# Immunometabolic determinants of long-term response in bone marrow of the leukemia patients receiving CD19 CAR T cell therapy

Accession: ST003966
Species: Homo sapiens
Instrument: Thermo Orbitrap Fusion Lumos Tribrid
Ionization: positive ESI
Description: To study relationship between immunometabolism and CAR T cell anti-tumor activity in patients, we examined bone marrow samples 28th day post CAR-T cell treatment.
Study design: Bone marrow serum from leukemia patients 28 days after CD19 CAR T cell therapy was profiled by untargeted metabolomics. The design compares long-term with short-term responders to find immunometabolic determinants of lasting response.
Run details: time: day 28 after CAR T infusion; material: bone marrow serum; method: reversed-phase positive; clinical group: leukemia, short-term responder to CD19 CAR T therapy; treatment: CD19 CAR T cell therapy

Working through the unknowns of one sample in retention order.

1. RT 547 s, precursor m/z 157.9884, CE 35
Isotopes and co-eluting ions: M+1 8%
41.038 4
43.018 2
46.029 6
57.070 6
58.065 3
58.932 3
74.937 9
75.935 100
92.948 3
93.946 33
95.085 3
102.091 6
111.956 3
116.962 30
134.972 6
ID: Reads as inorganic or metal-containing ion. Confidence 0.80.

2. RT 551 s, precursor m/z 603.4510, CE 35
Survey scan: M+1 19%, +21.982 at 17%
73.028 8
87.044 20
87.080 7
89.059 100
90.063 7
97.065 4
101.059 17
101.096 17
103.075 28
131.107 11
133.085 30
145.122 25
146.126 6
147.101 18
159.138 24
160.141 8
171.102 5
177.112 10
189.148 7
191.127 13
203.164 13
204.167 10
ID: Ion C29H64NO11+, likely [M+NH4]+ of C29H60O11; structure open. Likely class: Organooxygen compounds. What was isolated is the M+1 isotope of that ion. Confidence 0.87.

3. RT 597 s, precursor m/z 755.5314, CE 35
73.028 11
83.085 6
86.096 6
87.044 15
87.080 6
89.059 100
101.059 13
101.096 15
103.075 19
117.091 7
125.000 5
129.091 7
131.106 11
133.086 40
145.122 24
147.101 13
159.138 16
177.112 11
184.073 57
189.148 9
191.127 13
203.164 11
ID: Small ions: 159.138 C9H19O2+, 147.101 C7H15O3+, 145.122 C8H17O2+, 133.086 C6H13O3+, 131.106 C7H15O2+, 129.091 C7H13O2+, 117.091 C6H13O2+, 103.075 C5H11O2+, 101.096 C6H13O+, 101.059 C5H9O2+, 89.059 C4H9O2+, 87.080 C5H11O+, 87.044 C4H7O2+, 86.096 C5H12N+, 83.085 C6H11+, 73.028 C3H5O2+. Commonly read as 133.086 (polyethylene glycol unit), 89.059 (polyethylene glycol unit), though other structures fit. The spectrum may be mixed.

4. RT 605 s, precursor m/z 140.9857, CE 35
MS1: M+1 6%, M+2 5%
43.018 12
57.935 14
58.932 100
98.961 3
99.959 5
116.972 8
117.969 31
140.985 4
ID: Reads as inorganic or metal-containing ion. Confidence 0.80.

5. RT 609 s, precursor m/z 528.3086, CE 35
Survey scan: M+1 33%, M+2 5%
62.060 72 C2H8NO+
67.054 27 C5H7+
79.054 22 C6H7+
81.070 20 C6H9+
89.059 57
91.054 22 C7H7+
93.070 25 C7H9+
95.085 20 C7H11+
98.984 16 H4O4P+
103.075 15 C5H11O2+
105.070 15 C8H9+
107.085 14 C8H11+
119.085 17 C9H11+
121.101 13 C9H13+
131.085 16 C10H11+
133.086 13
133.101 12 C10H13+
145.101 13 C11H13+
145.122 17 C8H17O2+
203.164 13 C11H23O3+
313.253 15
387.289 100 C25H39O3+ (C2H8NO4P lost)
ID: Tentative composition C27H47NO7P+. Confidence 0.61.

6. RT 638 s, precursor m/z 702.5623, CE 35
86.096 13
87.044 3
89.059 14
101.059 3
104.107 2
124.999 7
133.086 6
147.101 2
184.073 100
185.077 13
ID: Probably SM 34:2;O2, C39H77N2O6P, as [M+H]+. What was isolated is the M+1 isotope of that ion. Confidence 0.90.

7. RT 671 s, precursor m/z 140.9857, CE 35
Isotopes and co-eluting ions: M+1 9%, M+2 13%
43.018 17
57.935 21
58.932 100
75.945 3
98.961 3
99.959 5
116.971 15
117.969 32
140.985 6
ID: Reads as inorganic or metal-containing ion. Confidence 0.80.

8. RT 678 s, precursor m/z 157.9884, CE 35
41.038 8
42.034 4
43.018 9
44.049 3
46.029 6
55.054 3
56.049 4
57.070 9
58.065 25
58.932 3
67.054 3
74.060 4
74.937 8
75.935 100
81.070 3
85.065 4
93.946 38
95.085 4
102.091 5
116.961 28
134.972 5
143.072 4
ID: Reads as inorganic or metal-containing ion. Confidence 0.80.

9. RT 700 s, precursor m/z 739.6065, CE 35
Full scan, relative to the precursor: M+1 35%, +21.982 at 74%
69.070 7 C5H9+
73.028 17 C3H5O2+
81.070 6 C6H9+
87.044 23 C4H7O2+
89.059 100
90.063 6
95.085 5 C7H11+
101.059 20 C5H9O2+
103.075 24 C5H11O2+
117.091 6 C6H13O2+
123.080 6 C8H11O+
129.091 7 C7H13O2+
133.085 46
147.101 19 C7H15O3+
159.138 6 C9H19O2+
177.112 10
184.073 6
191.127 11 C9H19O4+
205.143 7 C10H21O4+
313.273 6 C19H37O3+
381.297 85 C21H42NaO4+
599.504 12
ID: Tentative composition C42H84NaO8+. This spectrum alone may not be enough to confirm it. Confidence 0.70.

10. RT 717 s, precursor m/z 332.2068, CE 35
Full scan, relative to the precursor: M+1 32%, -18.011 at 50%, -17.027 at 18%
81.070 22 C6H9+
95.049 16 C6H7O+
95.085 33 C7H11+
97.064 55 C6H9O+
99.044 26 C5H7O2+
101.024 16 C4H5O3+
101.059 25 C5H9O2+
107.085 34 C8H11+
109.064 100 C7H9O+
109.101 20 C8H13+
111.044 50 C6H7O2+
111.080 42 C7H11O+
113.059 38 C6H9O2+
121.101 33 C9H13+
123.080 57 C8H11O+
127.075 32 C7H11O2+
139.112 20 C9H15O+ (C7H15NO5 lost)
167.106 16 C10H15O2+ (C6H15NO4 lost)
169.085 87 C9H13O3+ (C7H17NO3 lost)
177.076 17 C7H13O5+ (C9H17NO lost)
219.101 16 C13H15O3+ (C3H15NO3 lost)
247.256 17
ID: Ion C16H30NO6+, likely [M+NH4]+ of C16H26O6; structure open. Confidence 0.90.

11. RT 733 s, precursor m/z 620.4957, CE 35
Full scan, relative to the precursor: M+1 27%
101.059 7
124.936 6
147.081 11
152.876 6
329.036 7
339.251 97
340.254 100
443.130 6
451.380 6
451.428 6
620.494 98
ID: Composition C36H68NaO6+; not identified further. What was isolated is the M+1 isotope of that ion.

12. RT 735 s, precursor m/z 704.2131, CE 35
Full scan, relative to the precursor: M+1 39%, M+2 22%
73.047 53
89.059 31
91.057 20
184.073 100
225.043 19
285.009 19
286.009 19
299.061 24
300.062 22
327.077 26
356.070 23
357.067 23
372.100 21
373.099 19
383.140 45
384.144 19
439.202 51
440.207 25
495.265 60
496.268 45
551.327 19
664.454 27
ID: Small ions: 89.059 C4H9O2+. Commonly read as 89.059 (polyethylene glycol unit), though other structures fit.

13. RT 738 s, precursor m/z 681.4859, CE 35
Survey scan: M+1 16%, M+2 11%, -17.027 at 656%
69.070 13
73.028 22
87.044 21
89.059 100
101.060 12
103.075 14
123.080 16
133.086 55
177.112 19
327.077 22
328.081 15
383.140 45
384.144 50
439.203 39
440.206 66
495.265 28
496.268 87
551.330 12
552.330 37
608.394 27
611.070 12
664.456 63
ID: Tentative composition C42H67NO4P+. What was isolated is the M+1 isotope of that ion.

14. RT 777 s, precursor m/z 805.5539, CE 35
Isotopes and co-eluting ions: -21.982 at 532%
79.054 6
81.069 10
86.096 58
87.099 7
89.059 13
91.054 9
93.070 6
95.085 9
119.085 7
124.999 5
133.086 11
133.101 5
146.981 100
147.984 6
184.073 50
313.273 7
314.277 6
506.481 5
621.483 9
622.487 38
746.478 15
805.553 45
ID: Tentatively the lipid PC 36:4 (C44H80NO8P, [M+Na]+). What was isolated is the M+1 isotope of that ion. Confidence 0.56.

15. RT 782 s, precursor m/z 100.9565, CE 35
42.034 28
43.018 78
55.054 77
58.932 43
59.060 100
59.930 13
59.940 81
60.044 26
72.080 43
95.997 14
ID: Unassigned. The spectrum may be mixed.

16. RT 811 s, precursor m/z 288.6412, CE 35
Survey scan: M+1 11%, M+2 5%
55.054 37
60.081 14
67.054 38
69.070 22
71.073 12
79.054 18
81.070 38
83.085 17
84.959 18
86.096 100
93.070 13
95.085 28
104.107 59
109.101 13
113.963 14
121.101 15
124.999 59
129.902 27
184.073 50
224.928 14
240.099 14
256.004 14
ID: Small ions: 86.096 C5H12N+, 83.085 C6H11+, 81.070 C6H9+, 79.054 C6H7+, 69.070 C5H9+, 67.054 C5H7+, 60.081 C3H10N+, 55.054 C4H7+.
